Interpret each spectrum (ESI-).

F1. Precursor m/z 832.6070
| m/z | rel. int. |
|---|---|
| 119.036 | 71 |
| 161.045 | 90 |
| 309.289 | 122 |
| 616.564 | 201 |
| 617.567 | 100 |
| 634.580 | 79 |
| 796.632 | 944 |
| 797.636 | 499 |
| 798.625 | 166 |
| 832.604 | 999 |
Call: Losses from the precursor: HCl to 796.632. Retention 5.0 min. Energy setting: 20.

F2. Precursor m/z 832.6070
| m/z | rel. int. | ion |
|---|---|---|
| 255.232 | 54 | C16H31O2- |
| 281.254 | 52 |  |
| 616.562 | 245 | C41H75ClN- |
| 616.985 | 101 |  |
| 772.599 | 65 |  |
| 773.593 | 90 |  |
| 796.632 | 932 | C46H86NO9- (HCl lost) |
| 797.637 | 276 |  |
| 798.646 | 124 |  |
| 832.612 | 999 | C46H87ClNO9- (precursor) |
Call: Ion formula probably C46H87ClNO9-. Confidence 0.59. Retention 5.0 min. Energy setting: 20.

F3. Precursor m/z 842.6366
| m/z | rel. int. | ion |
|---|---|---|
| 119.029 | 112 |  |
| 152.995 | 98 |  |
| 339.330 | 160 |  |
| 340.337 | 70 |  |
| 475.323 | 200 |  |
| 616.576 | 101 |  |
| 755.561 | 164 |  |
| 796.632 | 999 | C46H86NO9- (CH2O2 lost) |
| 797.638 | 358 |  |
| 798.641 | 170 |  |
Call: Composition C47H88NO11-; not identified further. Class: Sphingolipids. This scan alone may not settle the call. Confidence 0.96. Retention 5.0 min. Energy setting: 20.

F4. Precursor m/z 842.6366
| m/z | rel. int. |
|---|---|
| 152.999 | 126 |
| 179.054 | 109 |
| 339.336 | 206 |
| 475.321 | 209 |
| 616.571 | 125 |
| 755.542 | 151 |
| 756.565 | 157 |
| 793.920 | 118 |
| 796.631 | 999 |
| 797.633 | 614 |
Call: Composition C47H88NO11-; not identified further. Retention 5.0 min. Energy setting: 20.

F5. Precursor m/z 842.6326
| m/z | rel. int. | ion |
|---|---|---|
| 339.331 | 286 |  |
| 340.330 | 133 |  |
| 493.343 | 112 | C28H47NO6-• |
| 617.560 | 127 |  |
| 755.558 | 369 | C42H77NO10-• |
| 796.634 | 999 | C46H86NO9- (CH2O2 lost) |
| 797.639 | 711 | C46H87NO9-• |
| 797.886 | 131 |  |
| 797.931 | 149 |  |
| 798.640 | 220 |  |
Call: Composition C47H88NO11-; not identified further. Class: Sphingolipids. This scan alone may not settle the call. Confidence 0.96. Retention 5.1 min. Energy setting: 20.

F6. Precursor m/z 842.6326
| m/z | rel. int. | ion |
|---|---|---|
| 119.038 | 165 | C7H5NO-• |
| 339.328 | 718 | C22H43O2- |
| 475.322 | 147 |  |
| 493.334 | 145 |  |
| 755.574 | 233 | C46H77NO7-• |
| 756.572 | 251 | C43H80O10-• |
| 796.623 | 999 |  |
| 797.577 | 287 | C45H81O11- (C2H7N lost) |
| 797.641 | 585 | C46H87NO9-• |
| 798.624 | 153 | C46H86O10-• |
Call: Composition C47H88NO11-; not identified further. This scan alone may not settle the call. Confidence 0.96. Retention 5.1 min. Energy setting: 20.

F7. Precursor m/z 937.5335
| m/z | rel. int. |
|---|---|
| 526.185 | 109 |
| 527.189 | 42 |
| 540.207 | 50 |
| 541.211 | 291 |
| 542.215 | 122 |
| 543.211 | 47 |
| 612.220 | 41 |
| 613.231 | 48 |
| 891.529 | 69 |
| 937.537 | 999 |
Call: Losses from the precursor: CH2O2 to 891.529. Retention 5.2 min. Energy setting: 20.

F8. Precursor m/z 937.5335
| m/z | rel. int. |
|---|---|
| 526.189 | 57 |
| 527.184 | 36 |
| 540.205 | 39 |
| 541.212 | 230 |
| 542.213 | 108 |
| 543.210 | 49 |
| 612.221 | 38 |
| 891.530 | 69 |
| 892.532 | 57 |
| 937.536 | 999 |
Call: Losses from the precursor: CH2O2 to 891.530. Retention 5.2 min. Energy setting: 20.

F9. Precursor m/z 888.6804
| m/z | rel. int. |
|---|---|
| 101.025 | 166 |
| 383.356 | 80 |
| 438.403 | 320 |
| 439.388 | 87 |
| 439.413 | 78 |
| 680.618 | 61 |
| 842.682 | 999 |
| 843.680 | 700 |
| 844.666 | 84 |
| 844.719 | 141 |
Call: Composition C49H94NO12-; not identified further. Retention 5.3 min. Energy setting: 20.

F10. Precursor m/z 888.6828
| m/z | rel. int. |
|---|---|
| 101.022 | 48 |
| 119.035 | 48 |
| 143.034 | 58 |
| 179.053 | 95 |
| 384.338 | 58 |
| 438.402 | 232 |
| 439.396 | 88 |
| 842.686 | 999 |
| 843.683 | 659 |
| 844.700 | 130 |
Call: Composition C49H94NO12-; not identified further. This scan alone may not settle the call. Retention 5.4 min. Energy setting: 20.

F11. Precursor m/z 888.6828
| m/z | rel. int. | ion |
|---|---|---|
| 101.024 | 55 | C4H5O3- |
| 179.056 | 117 | C6H11O6- |
| 438.390 | 260 |  |
| 439.389 | 50 |  |
| 680.615 | 33 |  |
| 842.676 | 999 | C48H92NO10- (CH2O2 lost) |
| 843.688 | 460 |  |
| 844.622 | 81 |  |
| 844.677 | 69 |  |
| 845.657 | 38 |  |
Call: Composition C49H94NO12-; not identified further. Class: Sphingolipids. This scan alone may not settle the call. Confidence 0.98. Retention 5.4 min. Energy setting: 20.

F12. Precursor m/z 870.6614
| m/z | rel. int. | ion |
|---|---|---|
| 279.228 | 183 |  |
| 367.357 | 624 | C24H47O2- |
| 368.367 | 245 |  |
| 503.355 | 387 |  |
| 505.214 | 157 |  |
| 644.597 | 273 | C42H78NO3- |
| 783.591 | 655 | C45H84O8P- (C4H9NO lost) |
| 784.593 | 376 |  |
| 824.670 | 999 |  |
| 825.663 | 556 | C48H92NO7P-• |
Call: Ion formula probably C49H93NO9P-. This scan alone may not settle the call. Confidence 0.76. Retention 5.5 min. Energy setting: 20.

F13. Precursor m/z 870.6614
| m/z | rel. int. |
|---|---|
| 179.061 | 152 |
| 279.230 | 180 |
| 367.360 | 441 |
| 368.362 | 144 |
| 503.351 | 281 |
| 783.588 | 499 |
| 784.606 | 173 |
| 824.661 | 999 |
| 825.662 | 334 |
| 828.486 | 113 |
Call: Ion formula probably C49H93NO9P-. This scan alone may not settle the call. Retention 5.5 min. Energy setting: 20.

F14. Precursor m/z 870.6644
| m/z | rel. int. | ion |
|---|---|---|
| 153.000 | 282 |  |
| 279.233 | 412 | C18H31O2- |
| 367.357 | 687 | C24H47O2- |
| 415.222 | 274 | C20H33NO8-• |
| 503.349 | 440 |  |
| 504.342 | 214 |  |
| 783.602 | 560 | C45H83O10- (C4H9NO lost) |
| 824.665 | 999 | C48H90NO9- (CH2O2 lost) |
| 825.669 | 885 | C48H91NO9-• |
| 826.667 | 242 |  |
Call: Ion formula probably C49H92NO11-. This scan alone may not settle the call. Confidence 0.78. Retention 5.5 min. Energy setting: 20.

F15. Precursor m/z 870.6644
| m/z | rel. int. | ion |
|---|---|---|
| 152.996 | 155 |  |
| 279.242 | 119 |  |
| 367.357 | 686 | C24H47O2- |
| 503.355 | 314 |  |
| 644.600 | 250 | C42H78NO3- |
| 783.599 | 490 | C45H83O10- (C4H9NO lost) |
| 784.599 | 310 | C44H82NO10- (C5H10O lost) |
| 824.680 | 999 |  |
| 825.668 | 488 | C48H91NO9-• |
| 826.673 | 202 |  |
Call: Ion formula probably C49H92NO11-. This scan alone may not settle the call. Confidence 0.78. Retention 5.5 min. Energy setting: 20.

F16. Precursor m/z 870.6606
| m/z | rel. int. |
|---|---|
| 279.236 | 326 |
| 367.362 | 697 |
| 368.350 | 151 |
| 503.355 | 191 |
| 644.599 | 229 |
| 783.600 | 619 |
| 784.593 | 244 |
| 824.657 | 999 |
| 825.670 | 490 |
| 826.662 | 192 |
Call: Ion formula probably C49H93NO9P-. Retention 5.5 min. Energy setting: 20.

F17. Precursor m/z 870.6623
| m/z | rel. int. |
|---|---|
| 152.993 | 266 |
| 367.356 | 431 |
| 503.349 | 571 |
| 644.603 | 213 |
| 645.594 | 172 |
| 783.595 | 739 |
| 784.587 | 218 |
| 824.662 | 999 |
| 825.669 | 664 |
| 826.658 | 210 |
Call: Ion formula probably C49H93NO9P-. Retention 5.5 min. Energy setting: 20.

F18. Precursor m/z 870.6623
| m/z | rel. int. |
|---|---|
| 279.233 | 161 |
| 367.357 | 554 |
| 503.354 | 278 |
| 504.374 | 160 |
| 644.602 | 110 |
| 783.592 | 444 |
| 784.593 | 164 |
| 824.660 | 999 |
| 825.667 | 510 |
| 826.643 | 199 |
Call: Ion formula probably C49H93NO9P-. Retention 5.5 min. Energy setting: 20.

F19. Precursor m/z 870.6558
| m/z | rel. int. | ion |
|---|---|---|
| 152.997 | 293 | C3H6O5P- |
| 367.359 | 838 | C24H47O2- |
| 368.356 | 182 |  |
| 503.337 | 323 | C23H52O9P- |
| 783.582 | 863 | C44H82NO8P-• |
| 784.588 | 341 | C44H83NO8P- (C5H10O lost) |
| 785.617 | 136 |  |
| 824.665 | 999 |  |
| 825.670 | 330 |  |
| 826.663 | 150 |  |
Call: Ion formula probably C49H93NO9P-. This scan alone may not settle the call. Confidence 0.76. Retention 5.5 min. Energy setting: 20.

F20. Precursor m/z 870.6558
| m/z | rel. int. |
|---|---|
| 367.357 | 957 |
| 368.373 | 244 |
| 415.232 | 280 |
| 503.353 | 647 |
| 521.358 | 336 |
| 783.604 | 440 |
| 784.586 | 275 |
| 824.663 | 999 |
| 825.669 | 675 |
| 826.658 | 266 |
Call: Ion formula probably C49H93NO9P-. This scan alone may not settle the call. Retention 5.5 min. Energy setting: 20.

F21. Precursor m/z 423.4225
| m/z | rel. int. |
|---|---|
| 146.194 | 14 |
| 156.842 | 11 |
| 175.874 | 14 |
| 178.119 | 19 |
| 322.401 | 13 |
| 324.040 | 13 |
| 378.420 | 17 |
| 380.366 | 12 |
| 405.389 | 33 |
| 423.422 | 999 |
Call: Ion formula probably C28H55O2-. This scan alone may not settle the call. Retention 5.8 min. Energy setting: 20.

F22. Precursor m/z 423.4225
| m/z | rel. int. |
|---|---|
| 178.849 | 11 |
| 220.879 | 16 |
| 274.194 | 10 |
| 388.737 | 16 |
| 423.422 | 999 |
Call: Ion formula probably C28H55O2-. Retention 5.8 min. Energy setting: 20.

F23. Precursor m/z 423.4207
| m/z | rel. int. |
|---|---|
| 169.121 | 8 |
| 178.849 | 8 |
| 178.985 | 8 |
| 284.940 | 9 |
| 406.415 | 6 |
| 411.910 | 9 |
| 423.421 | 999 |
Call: Composition C28H55O2-; not identified further. This scan alone may not settle the call. Retention 5.8 min. Energy setting: 20.

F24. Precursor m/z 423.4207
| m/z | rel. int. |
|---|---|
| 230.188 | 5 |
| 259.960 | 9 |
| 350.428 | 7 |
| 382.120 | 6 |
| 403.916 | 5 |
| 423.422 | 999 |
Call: Ion formula probably C28H55O2-. Retention 5.8 min. Energy setting: 20.

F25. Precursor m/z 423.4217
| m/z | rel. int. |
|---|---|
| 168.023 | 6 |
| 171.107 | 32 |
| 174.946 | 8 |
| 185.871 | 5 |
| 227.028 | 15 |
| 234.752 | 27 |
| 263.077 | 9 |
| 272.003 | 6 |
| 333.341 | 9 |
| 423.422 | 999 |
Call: Ion formula probably C28H55O2-. Retention 5.8 min. Energy setting: 20.

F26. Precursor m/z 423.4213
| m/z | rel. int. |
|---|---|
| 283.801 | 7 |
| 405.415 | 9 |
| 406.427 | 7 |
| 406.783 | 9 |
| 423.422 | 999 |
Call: Ion formula probably C28H55O2-. Retention 5.8 min. Energy setting: 20.

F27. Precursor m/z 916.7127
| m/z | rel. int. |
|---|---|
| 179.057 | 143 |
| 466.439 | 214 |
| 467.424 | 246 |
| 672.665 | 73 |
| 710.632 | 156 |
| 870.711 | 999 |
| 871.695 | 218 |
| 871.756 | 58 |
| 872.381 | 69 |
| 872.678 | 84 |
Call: Composition C51H98NO12-; not identified further. This scan alone may not settle the call. Retention 5.8 min. Energy setting: 20.

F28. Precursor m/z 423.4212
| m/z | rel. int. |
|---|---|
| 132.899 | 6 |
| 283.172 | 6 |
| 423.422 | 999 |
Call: Ion formula probably C28H55O2-. This scan alone may not settle the call. Retention 5.8 min. Energy setting: 20.

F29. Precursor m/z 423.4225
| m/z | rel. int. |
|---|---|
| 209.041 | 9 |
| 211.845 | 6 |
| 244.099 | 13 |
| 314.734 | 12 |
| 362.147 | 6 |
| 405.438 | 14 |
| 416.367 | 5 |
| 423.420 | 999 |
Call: Ion formula probably C28H55O2-. Retention 5.8 min. Energy setting: 20.

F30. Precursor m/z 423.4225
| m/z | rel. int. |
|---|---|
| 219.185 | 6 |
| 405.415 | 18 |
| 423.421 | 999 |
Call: Composition C28H55O2-; not identified further. This scan alone may not settle the call. Retention 5.8 min. Energy setting: 20.

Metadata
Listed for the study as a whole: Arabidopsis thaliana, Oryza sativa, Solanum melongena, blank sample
MS platform: Waters XEVO-G2QTOF
Project: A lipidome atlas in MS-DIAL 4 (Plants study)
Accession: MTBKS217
